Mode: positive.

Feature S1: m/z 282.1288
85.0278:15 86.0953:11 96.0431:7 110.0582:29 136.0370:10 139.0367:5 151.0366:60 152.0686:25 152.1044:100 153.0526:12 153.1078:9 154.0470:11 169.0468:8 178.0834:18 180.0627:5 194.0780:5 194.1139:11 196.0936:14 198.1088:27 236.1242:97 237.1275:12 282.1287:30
Losses from the precursor: CH2O2 to 236.1242. Small ions: 85.0278 C4H5O2+. Formula: undetermined. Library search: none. RT = 4.5 min

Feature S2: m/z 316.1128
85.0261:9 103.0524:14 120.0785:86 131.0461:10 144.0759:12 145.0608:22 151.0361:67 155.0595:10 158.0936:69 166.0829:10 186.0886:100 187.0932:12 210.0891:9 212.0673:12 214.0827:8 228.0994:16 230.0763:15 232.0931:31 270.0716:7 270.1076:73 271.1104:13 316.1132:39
Losses from the precursor: CH2O2 to 270.1076. Small ions: 145.0608 C5H9N2O3+. Formula candidates: C12H18N3O7+ (score 0.41, explains 68%). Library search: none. RT = 4.5 min

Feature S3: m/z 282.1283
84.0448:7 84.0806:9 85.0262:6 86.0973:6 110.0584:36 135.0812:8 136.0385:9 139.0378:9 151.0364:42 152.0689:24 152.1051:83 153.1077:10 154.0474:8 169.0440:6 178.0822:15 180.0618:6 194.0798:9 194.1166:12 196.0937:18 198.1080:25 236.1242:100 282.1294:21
Losses from the precursor: CH2O2 to 236.1242. Small ions: 84.0806 C5H10N+, 84.0448 C4H6NO+. Formula: undetermined. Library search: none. RT = 4.5 min

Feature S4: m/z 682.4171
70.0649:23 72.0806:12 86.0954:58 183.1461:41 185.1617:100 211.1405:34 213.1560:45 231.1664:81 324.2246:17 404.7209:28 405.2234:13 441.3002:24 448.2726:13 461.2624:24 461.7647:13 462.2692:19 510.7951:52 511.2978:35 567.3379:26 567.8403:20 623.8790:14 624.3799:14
Small ions: 72.0806 C4H10N+, 70.0649 C4H8N+. Possible markers: 70.0649 (proline immonium). Formula: undetermined. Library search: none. RT = 4.5 min

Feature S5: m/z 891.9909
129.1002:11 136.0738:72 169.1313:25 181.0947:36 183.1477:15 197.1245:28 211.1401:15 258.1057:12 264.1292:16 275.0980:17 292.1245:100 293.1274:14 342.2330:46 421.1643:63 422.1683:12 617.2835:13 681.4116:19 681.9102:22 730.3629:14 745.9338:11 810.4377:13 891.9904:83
Losses from the precursor: C6H10O4 to 745.9338. Formula: undetermined. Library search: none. RT = 4.5 min

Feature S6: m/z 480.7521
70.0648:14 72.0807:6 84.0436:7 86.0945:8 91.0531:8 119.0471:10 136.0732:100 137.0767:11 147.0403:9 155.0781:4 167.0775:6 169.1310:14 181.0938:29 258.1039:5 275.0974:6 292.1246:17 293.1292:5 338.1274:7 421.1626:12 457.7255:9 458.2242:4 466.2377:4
Small ions: 84.0436 C4H6NO+, 72.0807 C4H10N+, 70.0648 C4H8N+. Formula: undetermined. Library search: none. RT = 4.6 min

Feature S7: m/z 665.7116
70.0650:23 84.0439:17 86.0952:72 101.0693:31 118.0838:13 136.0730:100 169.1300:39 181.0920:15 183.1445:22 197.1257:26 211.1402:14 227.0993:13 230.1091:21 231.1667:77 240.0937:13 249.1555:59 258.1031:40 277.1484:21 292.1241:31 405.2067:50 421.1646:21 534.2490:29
Small ions: 84.0439 C4H6NO+, 70.0650 C4H8N+. Possible markers: 84.0439 (glutamate or glutamine fragment), 70.0650 (proline immonium). Formula: undetermined. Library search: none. RT = 4.7 min

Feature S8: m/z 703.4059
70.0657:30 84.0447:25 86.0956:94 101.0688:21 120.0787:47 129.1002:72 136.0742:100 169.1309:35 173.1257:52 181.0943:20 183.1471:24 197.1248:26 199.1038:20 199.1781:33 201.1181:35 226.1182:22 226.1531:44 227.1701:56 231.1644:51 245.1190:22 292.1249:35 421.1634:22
Small ions: 86.0956 C5H12N+, 84.0447 C4H6NO+, 70.0657 C4H8N+. Possible markers: 86.0956 (leucine or isoleucine immonium), 84.0447 (glutamate or glutamine fragment), 70.0657 (proline immonium). Formula: undetermined. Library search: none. RT = 4.8 min

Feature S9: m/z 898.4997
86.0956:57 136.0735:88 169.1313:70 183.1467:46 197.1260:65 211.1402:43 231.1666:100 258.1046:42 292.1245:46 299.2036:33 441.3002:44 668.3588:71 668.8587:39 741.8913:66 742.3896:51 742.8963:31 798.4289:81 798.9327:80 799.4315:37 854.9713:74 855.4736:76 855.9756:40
Formula: undetermined. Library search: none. RT = 4.8 min

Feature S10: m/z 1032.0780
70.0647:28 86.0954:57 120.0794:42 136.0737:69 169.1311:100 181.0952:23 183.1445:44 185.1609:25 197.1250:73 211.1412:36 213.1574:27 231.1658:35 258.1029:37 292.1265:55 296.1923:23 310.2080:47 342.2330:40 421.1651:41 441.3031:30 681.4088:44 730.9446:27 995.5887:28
Small ions: 70.0647 C4H8N+. Possible markers: 70.0647 (proline immonium). Formula: undetermined. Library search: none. RT = 4.9 min

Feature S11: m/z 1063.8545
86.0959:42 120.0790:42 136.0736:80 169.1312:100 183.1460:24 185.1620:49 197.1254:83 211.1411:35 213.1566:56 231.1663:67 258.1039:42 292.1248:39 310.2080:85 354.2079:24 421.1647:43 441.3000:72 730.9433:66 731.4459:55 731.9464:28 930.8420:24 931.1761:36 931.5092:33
Small ions: 86.0959 C5H12N+. Possible markers: 86.0959 (leucine or isoleucine immonium). Formula: undetermined. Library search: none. RT = 4.9 min

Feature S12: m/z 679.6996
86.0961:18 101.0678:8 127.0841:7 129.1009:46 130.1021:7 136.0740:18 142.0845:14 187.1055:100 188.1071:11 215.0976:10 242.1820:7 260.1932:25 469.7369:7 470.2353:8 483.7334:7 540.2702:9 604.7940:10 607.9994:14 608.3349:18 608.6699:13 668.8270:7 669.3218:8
Small ions: 86.0961 C5H12N+. Possible markers: 86.0961 (leucine or isoleucine immonium). Formula: undetermined. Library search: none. RT = 4.9 min

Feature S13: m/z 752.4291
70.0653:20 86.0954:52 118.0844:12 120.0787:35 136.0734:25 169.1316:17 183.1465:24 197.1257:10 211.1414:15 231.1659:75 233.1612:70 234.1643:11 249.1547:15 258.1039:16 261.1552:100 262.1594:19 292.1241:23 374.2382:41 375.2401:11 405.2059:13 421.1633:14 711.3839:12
Small ions: 70.0653 C4H8N+. Possible markers: 70.0653 (proline immonium). Formula: undetermined. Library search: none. RT = 5.0 min

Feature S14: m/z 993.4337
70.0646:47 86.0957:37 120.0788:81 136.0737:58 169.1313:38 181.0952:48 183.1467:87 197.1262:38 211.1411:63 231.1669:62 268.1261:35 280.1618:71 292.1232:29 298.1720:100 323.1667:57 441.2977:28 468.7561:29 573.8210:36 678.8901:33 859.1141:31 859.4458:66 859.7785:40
Small ions: 86.0957 C5H12N+, 70.0646 C4H8N+. Possible markers: 86.0957 (leucine or isoleucine immonium), 70.0646 (proline immonium). Formula: undetermined. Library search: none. RT = 5.1 min

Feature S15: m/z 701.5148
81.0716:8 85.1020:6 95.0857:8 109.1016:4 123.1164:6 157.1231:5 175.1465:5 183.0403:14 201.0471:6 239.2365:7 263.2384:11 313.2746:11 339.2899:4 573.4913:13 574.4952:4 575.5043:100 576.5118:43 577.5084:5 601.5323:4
Likely formula C39H73O8P ([M+H]+, ion C39H74O8P+). Likely class: Glycerophospholipids. (p = 0.98). RT = 8.9 min.
Peak assignments: 85.1020 C6H13+; 95.0857 C7H11+; 109.1016 C8H13+; 123.1164 C9H15+; 157.1231 C9H17O2+; 239.2365 C16H31O+; 313.2746 C19H37O3+; 339.2899 C21H39O3+; 575.5043 C37H67O4+; 576.5118 C37H68O4+•; 601.5323 C36H74O4P+ loss of C3O4
Structure candidates for C39H73O8P [M+H]+, most likely first: 1-palmitoyl-2-linoleoyl-glycero-3-phosphoethanol, CCCCCC=CCC=CCCCCCCCC(=O)OC(COC(=O)CCCCCCCCCCCCCCC)COP(=O)(O)OCC (30%); CCCCCC=CCC=CCCCCCCCC(=O)OCC(COP(=O)(O)OCC)OC(=O)CCCCCCCCCCCCCCC (13%); CCCCCC=CCC=CCCCCCCCC(=O)OC(COC(=O)C(C)CCCCCCCCCCCCC)COP(=O)(O)OCC (3%); something else (54%)

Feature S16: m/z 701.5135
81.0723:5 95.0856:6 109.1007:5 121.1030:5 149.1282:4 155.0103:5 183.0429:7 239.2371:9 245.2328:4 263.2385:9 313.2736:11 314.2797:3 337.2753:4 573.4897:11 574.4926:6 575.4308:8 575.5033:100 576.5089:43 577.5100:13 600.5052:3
Likely formula C39H73O8P ([M+H]+, ion C39H74O8P+). Likely class: Glycerophospholipids. (p = 0.99). RT = 8.9 min.
Peak assignments: 95.0856 C7H11+; 109.1007 C8H13+; 155.0103 C3H8O5P+; 239.2371 C16H31O+; 313.2736 C19H37O3+; 573.4897 C37H65O4+; 575.5033 C37H67O4+
Structure candidates for C39H73O8P [M+H]+, most likely first: 1-palmitoyl-2-linoleoyl-glycero-3-phosphoethanol, CCCCCC=CCC=CCCCCCCCC(=O)OC(COC(=O)CCCCCCCCCCCCCCC)COP(=O)(O)OCC (30%); CCCCCC=CCC=CCCCCCCCC(=O)OCC(COP(=O)(O)OCC)OC(=O)CCCCCCCCCCCCCCC (13%); CCCCCC=CCC=CCCCCCCCC(=O)OC(COC(=O)C(C)CCCCCCCCCCCCC)COP(=O)(O)OCC (3%); something else (54%)

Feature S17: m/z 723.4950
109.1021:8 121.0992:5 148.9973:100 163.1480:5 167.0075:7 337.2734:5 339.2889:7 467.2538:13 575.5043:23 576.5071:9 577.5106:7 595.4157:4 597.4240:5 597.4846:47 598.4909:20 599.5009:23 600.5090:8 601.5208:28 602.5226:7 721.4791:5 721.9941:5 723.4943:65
Best ion formula, uncertain: C41H72O8P+. This ion alone may not settle the call. RT = 9.0 min

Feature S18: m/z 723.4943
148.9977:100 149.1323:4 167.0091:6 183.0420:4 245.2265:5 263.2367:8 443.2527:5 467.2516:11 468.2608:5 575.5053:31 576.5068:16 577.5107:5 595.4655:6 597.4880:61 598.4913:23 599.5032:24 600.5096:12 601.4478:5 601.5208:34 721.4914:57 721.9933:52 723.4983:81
Best ion formula, uncertain: C41H72O8P+. This ion alone may not settle the call. RT = 9.1 min

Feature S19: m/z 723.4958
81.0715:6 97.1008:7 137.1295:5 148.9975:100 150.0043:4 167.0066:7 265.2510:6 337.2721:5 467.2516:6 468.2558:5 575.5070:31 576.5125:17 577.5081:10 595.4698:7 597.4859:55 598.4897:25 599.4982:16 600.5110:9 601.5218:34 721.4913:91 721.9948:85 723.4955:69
[M+Na]+ of C39H73O8P; a weak lead is CCCCCC=CCC=CCCCCCCCC(=O)OCC(COP(=O)(O)OCC)OC(=O)CCCCCCCCCCCCCCC or something close to it. RT = 9.1 min

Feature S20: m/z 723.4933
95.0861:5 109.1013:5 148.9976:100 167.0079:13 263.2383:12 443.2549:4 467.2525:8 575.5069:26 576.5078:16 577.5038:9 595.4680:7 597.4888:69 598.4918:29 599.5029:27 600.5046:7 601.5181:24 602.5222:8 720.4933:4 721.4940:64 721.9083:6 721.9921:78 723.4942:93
Likely formula C39H73O8P ([M+Na]+, ion C39H73NaO8P+). RT = 9.2 min

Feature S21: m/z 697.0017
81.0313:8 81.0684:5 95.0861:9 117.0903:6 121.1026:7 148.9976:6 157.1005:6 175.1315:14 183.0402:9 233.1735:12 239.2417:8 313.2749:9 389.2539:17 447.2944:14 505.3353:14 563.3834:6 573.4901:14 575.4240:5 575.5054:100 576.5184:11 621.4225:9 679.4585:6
Small ions: 157.1005 C12H13+, 95.0861 C7H11+. Formula: undetermined. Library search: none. RT = 9.2 min

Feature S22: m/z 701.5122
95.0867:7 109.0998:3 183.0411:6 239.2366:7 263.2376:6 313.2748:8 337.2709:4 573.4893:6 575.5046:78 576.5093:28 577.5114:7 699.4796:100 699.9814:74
Composition C39H74O8P+; not identified further. Some main peaks are unassigned, so the spectrum may be mixed. RT = 9.2 min

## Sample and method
Source given for the study: food metagenome
Acquired on: maXis
Preparation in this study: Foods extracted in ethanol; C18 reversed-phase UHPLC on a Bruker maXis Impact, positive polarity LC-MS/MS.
Material: food
Method: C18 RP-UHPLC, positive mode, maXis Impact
Extract: ethanol
Dose: 10x dilution
Data set: FOOD Project - Plate 1
MassIVE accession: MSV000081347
